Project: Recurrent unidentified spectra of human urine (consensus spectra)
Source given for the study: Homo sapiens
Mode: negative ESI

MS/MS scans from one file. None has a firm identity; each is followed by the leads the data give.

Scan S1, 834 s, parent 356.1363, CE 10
20-100%	356.1353 [C16H22NO8- (precursor)]
0-5%	113.0243 [C5H5O3-] 175.0245 [C6H7O6-] 292.1166
Assignment: Ion C16H22NO8-, likely [M-H]- of C16H23NO8; structure open.

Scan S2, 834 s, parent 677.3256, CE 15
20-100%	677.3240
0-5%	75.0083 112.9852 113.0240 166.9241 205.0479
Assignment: By mass alone: 113.0240 C5H5O3-, 75.0083 C2H3O3-.

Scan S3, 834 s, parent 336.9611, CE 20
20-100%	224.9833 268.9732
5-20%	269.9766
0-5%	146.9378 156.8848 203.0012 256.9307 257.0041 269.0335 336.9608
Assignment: Reads as inorganic or metal-containing ion.

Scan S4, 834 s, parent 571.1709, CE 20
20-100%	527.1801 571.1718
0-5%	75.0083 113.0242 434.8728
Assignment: Mass differences fit CO2 to 527.1801. Tentative formulas, best first: C25H31O15-, score 0.34.

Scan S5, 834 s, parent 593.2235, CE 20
20-100%	113.0242 [C5H5O3-] 154.9961 175.0248 [C6H7O6-] 215.0174 349.2022 [C20H29O5-] 417.1436 417.1901 [C23H29O7-] 593.2224 [C29H37O13- (precursor)]
5-20%	153.0165 243.0123 525.2340 547.2153 [C28H35O11-]
0-5%	193.0352 [C6H9O7-] 304.9142
Assignment: Best ion formula, uncertain: C29H37O13-.

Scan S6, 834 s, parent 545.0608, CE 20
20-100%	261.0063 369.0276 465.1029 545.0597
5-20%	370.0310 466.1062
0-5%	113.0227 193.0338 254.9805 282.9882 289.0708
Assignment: Mass differences fit SO3 to 465.1029, C6H8O6 to 369.0276.

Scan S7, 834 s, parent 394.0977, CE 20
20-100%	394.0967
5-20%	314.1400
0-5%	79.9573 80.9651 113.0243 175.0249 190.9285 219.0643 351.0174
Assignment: Mass differences fit SO3 to 314.1400. By mass alone: 113.0243 C5H5O3-.

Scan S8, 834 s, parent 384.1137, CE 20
20-100%	384.1125 [C17H22NO7S- (precursor)]
5-20%	304.1557 [C17H22NO4-]
0-5%	79.9571 85.0292 [C4H5O2-] 112.9854 113.0243 [C5H5O3-] 114.0273 175.0247 [C6H7O6-] 180.8994 193.0351 [C6H9O7-] 209.0796
Assignment: Best ion formula, uncertain: C17H22NO7S-.
Chance of each structure for C17H23NO7S [M-H]-: CN1C2CCC1CC(OC(=O)C(CO)c1ccc(OS(=O)(=O)O)cc1)C2, p=0.43; not listed, p=0.57
